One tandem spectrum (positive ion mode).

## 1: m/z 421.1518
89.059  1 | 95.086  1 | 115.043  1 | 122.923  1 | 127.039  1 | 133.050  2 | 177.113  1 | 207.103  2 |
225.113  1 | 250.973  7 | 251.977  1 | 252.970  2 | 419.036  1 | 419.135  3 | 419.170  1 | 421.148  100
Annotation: Low-mass fragments fit 95.086 C7H11+, 89.059 C4H9O2+. Ranked ion formulas (unconfirmed): C20H26N2O6P+ (score 0.09, explains 69%). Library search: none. tR 0.4 min.

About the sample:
Source: Euphorbia hyssopifolia
MS platform: Maxis II q-TOF
Preparation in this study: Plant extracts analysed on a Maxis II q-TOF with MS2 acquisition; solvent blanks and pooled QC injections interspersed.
Sample: material: stem
Project: Various plant parts
Tags: Euphorbia, LC-MS
